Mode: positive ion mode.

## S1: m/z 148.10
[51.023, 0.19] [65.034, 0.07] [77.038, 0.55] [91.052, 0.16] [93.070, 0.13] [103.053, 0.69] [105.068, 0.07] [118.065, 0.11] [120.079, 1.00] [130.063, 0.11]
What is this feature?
Reads as inorganic or metal-containing ion. This scan alone may not settle the call. RT 353 s.

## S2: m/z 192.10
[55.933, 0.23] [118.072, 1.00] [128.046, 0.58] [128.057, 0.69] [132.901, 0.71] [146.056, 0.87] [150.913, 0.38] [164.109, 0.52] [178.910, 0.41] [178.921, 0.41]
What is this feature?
Reads as inorganic or metal-containing ion. This scan alone may not settle the call. RT 353 s.

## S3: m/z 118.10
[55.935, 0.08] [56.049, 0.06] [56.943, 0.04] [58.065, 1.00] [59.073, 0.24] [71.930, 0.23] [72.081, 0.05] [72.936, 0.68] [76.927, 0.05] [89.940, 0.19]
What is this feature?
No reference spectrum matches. No confident formula. RT 353 s.

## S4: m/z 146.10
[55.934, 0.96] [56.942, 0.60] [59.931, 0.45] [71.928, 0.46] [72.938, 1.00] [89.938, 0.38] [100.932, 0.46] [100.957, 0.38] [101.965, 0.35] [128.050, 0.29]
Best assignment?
Reads as inorganic or metal-containing ion. RT 353 s.

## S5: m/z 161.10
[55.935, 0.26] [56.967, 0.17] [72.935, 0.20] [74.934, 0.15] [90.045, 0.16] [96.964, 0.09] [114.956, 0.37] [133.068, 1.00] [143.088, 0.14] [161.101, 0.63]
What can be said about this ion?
Reads as inorganic or metal-containing ion. This scan alone may not settle the call. RT 354 s.

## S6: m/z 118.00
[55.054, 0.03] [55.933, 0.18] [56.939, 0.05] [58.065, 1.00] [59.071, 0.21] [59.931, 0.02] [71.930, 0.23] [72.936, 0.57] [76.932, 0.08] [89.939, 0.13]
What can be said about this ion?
Reads as inorganic or metal-containing ion. RT 354 s.

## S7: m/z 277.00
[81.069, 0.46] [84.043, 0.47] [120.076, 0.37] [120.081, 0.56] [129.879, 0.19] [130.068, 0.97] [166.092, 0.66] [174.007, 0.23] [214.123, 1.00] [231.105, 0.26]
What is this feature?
Reads as inorganic or metal-containing ion. This scan alone may not settle the call. RT 354 s.

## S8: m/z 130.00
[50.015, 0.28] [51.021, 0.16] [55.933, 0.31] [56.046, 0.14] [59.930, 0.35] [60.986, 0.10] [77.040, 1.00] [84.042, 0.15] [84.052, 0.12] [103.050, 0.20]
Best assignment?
Reads as inorganic or metal-containing ion. This scan alone may not settle the call. RT 354 s.

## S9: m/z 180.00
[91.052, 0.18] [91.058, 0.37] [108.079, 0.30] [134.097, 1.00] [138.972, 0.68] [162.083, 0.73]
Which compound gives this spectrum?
Reads as inorganic or metal-containing ion. This scan alone may not settle the call. RT 354 s.

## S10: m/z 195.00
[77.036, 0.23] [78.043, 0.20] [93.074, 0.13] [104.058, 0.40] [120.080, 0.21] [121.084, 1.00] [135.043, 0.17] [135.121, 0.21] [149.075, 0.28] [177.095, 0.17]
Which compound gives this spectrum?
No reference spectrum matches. No confident formula. RT 354 s.

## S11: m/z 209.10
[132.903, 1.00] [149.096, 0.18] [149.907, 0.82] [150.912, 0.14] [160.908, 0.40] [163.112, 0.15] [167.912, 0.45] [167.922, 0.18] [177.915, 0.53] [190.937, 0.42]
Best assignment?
Reads as inorganic or metal-containing ion. RT 354 s.

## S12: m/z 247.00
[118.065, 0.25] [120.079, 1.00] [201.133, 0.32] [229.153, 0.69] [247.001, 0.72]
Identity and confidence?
Reads as inorganic or metal-containing ion. This scan alone may not settle the call. RT 355 s.

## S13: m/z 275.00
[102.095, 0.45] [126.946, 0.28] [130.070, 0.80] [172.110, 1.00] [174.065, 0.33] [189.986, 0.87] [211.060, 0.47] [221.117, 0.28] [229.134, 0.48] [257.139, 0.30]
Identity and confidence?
Reads as inorganic or metal-containing ion. This scan alone may not settle the call. RT 355 s.

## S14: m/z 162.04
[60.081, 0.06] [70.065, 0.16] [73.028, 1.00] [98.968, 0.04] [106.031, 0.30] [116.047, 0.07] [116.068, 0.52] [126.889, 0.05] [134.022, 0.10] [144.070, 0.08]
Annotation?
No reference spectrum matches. No confident formula. Fragments with one fitting formula: 73.028 C3H5O2+. RT 355 s.

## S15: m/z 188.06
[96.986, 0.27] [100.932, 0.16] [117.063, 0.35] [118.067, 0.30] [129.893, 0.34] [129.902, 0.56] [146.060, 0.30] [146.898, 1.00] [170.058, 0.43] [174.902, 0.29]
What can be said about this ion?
Reads as inorganic or metal-containing ion. This scan alone may not settle the call. The spectrum may be mixed. RT 355 s.

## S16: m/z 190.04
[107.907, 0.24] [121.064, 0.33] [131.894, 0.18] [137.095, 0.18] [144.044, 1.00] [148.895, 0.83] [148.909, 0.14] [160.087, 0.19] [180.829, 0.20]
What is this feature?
Reads as inorganic or metal-containing ion. This scan alone may not settle the call. RT 355 s.

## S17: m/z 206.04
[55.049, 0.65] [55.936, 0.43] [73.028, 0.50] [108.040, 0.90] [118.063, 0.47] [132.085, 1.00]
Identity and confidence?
Reads as siloxane background ion. This scan alone may not settle the call. RT 355 s.

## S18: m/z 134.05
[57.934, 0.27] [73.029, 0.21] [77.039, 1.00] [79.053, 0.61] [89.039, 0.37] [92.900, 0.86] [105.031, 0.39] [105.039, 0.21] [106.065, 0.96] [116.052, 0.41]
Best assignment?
Reads as inorganic or metal-containing ion. This scan alone may not settle the call. RT 356 s.

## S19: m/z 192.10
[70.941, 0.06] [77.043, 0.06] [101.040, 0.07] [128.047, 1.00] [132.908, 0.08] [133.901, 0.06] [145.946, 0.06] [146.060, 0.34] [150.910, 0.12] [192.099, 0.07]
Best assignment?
Reads as inorganic or metal-containing ion. This scan alone may not settle the call. RT 356 s.

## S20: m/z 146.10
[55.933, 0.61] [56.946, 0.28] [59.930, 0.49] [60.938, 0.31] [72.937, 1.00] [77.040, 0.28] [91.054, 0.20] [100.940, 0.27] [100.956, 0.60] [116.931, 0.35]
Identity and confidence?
Reads as inorganic or metal-containing ion. RT 356 s.

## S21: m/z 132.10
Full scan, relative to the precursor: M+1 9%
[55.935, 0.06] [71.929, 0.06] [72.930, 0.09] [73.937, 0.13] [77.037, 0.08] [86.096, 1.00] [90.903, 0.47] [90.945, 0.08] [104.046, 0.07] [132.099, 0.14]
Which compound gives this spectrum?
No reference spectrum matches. No confident formula. Fragments with one fitting formula: 86.096 C5H12N+. RT 356 s.

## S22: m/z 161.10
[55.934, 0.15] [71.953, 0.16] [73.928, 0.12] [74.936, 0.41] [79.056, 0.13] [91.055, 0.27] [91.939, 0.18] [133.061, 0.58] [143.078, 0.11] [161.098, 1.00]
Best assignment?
Reads as inorganic or metal-containing ion. This scan alone may not settle the call. RT 356 s.

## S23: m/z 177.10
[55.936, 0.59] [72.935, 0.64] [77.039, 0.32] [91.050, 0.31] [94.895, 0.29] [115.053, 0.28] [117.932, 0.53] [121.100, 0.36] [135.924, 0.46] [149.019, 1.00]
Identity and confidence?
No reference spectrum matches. No confident formula. RT 356 s.

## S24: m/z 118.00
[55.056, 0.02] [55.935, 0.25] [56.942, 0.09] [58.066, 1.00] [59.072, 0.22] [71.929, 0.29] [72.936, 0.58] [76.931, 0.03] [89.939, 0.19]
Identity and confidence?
Reads as inorganic or metal-containing ion. RT 356 s.

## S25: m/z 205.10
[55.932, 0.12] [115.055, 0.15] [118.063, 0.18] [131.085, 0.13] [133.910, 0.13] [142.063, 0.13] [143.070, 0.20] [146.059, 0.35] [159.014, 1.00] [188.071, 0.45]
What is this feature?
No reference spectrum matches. No confident formula. Fragments with one fitting formula: 131.085 C10H11+. The spectrum may be mixed. RT 356 s.

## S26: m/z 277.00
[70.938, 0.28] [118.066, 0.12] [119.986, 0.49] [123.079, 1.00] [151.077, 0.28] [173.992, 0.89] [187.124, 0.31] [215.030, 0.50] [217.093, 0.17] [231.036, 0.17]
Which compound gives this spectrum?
Reads as inorganic or metal-containing ion. This scan alone may not settle the call. The spectrum may be mixed. RT 357 s.

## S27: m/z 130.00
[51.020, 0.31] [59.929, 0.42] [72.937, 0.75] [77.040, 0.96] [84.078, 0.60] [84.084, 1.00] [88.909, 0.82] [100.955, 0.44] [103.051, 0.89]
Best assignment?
Reads as inorganic or metal-containing ion. RT 357 s.

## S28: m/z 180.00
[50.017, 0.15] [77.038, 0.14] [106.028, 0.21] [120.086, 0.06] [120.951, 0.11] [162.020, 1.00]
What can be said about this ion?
Reads as inorganic or metal-containing ion. This scan alone may not settle the call. RT 357 s.

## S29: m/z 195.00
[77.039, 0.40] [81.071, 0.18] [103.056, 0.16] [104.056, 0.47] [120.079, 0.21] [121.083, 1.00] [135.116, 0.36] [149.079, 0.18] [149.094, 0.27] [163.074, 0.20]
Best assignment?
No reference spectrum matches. No confident formula. RT 357 s.

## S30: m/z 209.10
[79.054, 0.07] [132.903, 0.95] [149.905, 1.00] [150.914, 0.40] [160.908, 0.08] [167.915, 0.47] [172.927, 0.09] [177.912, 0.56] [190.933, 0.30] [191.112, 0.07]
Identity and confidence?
Reads as inorganic or metal-containing ion. RT 357 s.

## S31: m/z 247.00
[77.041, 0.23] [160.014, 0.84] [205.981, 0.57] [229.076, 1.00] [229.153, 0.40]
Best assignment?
Reads as inorganic or metal-containing ion. This scan alone may not settle the call. RT 357 s.

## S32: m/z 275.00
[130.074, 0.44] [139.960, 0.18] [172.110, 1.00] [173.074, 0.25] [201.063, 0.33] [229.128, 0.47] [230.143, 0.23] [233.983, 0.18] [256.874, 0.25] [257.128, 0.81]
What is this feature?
Reads as inorganic or metal-containing ion. This scan alone may not settle the call. RT 357 s.

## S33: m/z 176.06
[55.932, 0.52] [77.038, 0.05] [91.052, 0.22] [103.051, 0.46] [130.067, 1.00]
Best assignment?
Reads as inorganic or metal-containing ion. This scan alone may not settle the call. RT 358 s.

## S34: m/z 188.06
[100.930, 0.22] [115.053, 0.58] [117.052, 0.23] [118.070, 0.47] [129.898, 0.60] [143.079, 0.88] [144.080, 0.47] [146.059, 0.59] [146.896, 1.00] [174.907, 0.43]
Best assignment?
Reads as inorganic or metal-containing ion. This scan alone may not settle the call. RT 358 s.

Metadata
Species: Mus musculus
Mass spectrometer: ABI Sciex 5600 TripleTOF
Material: serum
Genotype: wild type
Treatment: none (chow diet)
Run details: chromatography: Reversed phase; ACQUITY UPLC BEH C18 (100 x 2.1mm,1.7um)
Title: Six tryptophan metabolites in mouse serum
